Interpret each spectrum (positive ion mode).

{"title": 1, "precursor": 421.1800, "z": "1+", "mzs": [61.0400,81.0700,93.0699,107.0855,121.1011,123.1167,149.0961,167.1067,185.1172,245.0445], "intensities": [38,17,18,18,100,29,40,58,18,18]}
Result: Ranked ion formulas (unconfirmed): C17H29N2O10+ 0.51. The first would be C17H28N2O10 as [M+H]+. Assuming C17H29N2O10+: fragments: 185.1172 C10H17O3+, 167.1067 C10H15O2+, 149.0961 C10H13O+, 123.1167 C9H15+, 121.1011 C9H13+, 107.0855 C8H11+, 93.0699 C7H9+, 81.0700 C6H9+. RT 169 s.

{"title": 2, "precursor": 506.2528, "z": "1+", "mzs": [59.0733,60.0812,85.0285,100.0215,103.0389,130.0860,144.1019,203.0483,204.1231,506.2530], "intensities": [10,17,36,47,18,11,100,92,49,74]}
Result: Ranked ion formulas (unconfirmed): C22H40N3O8S+ 0.20. Small ions: 144.1019 C7H14NO2+, 103.0389 C4H7O3+, 85.0285 C4H5O2+, 60.0812 C3H10N+. Possible markers: 85.0285 (the acylcarnitine marker). RT 169 s.

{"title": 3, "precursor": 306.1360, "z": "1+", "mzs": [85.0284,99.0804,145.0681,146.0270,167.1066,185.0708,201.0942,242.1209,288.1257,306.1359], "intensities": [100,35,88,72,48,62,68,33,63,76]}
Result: Likely formula C13H23NO5S ([M+H]+, ion C13H24NO5S+). Estimated probability 0.77. RT 170 s.
Fragment ions: m/z 85.0284 C4H5O2+; m/z 99.0804 C6H11O+; m/z 145.0681 C7H13OS+; m/z 146.0270 C5H8NO2S+; m/z 167.1066 C10H15O2+; m/z 201.0942 C10H17O2S+; m/z 242.1209 C12H20NO2S+ loss of CH2O2 + H2O; m/z 288.1257 C13H22NO4S+ loss of H2O; m/z 306.1359 C13H24NO5S+ precursor

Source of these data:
Species: Homo sapiens
Instrument: Q Exactive
Preparation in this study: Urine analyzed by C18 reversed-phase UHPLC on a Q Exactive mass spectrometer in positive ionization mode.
Clinical group: healthy
Material: urine
Method: C18 RP-UHPLC positive mode, Q Exactive
Study: SEED Grants - - Urine
Repository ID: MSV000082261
